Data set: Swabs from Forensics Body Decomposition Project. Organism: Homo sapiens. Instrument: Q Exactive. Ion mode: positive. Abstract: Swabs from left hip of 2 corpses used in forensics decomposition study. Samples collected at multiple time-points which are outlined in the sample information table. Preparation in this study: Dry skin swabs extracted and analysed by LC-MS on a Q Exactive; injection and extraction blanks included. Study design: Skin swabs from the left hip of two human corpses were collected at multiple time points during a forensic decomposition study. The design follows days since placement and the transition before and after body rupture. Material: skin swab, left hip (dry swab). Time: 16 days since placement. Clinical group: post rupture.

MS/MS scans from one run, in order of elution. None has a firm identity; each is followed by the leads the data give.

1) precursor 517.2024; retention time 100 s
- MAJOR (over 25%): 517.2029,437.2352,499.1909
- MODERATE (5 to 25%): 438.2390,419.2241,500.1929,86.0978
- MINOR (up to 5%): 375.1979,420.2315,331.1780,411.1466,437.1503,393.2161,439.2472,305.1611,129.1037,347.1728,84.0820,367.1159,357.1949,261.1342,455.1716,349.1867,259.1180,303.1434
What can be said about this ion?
Ion C18H39NaO13P+, likely [M+Na]+ of C18H39O13P; structure open.
Possible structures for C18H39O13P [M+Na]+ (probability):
O=P(O)(O)OCCOCCOCCOCCOCCOCCOCCOCCOCCO (in silico) 0.16
none of these 0.84
Peak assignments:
m/z 517.2029 C18H39NaO13P+ (precursor)
m/z 499.1909 C18H37NaO12P+ (loss of H2O)
m/z 437.2352 C18H38NaO10+ (loss of HPO3)
m/z 419.2241 C18H36NaO9+ (loss of H3PO4)
m/z 375.1979 C16H32NaO8+ (loss of C2H7O5P)

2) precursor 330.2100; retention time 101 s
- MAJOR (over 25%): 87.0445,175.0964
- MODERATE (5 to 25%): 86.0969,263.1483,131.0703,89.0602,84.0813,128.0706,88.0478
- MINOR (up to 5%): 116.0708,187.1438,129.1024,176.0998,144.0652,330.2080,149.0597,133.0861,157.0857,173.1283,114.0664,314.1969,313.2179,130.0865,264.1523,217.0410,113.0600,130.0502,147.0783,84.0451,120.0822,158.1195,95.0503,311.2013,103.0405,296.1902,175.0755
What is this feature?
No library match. Formula candidates: C17H32NO3S+ (62% of fragment height). Low-mass fragments fit 89.0602 C4H9O2+, 87.0445 C4H7O2+, 86.0969 C5H12N+, 84.0813 C5H10N+.

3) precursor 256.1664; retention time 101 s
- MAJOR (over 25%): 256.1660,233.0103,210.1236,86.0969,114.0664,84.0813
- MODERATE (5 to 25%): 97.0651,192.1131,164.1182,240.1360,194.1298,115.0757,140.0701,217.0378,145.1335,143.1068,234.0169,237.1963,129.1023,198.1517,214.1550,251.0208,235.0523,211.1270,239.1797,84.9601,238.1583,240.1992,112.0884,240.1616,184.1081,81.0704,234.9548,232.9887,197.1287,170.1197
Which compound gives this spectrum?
Best ion formula, uncertain: C12H22N3O3+. This spectrum alone may not be enough to confirm it.
Peak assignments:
m/z 256.1660 C12H22N3O3+ (precursor)
m/z 214.1550 C10H20N3O2+ (loss of C2H2O)
m/z 210.1236 C10H16N3O2+ (loss of C2H6O)
m/z 197.1287 C10H17N2O2+ (loss of C2H5NO)
m/z 194.1298 C10H16N3O+ (loss of C2H6O2)
m/z 192.1131 C10H14N3O+ (loss of C2H8O2)
m/z 184.1081 C8H14N3O2+ (loss of C4H8O)
m/z 164.1182 C9H14N3+ (loss of C3H8O3)
m/z 145.1335 C7H17N2O+ (loss of C5H5NO2)
m/z 143.1068 C8H15O2+ (loss of C4H7N3O)
m/z 140.0701 C7H10NO2+ (loss of C5H12N2O)
m/z 129.1023 C6H13N2O+ (loss of C6H9NO2)
m/z 115.0757 C6H11O2+ (loss of C6H11N3O)
m/z 114.0664 C4H8N3O+ (loss of C8H14O2)
m/z 97.0651 C6H9O+ (loss of C6H13N3O2)
m/z 86.0969 C5H12N+ (loss of C7H10N2O3)
m/z 84.0813 C5H10N+ (loss of C7H12N2O3)
m/z 81.0704 C6H9+ (loss of C6H13N3O3)
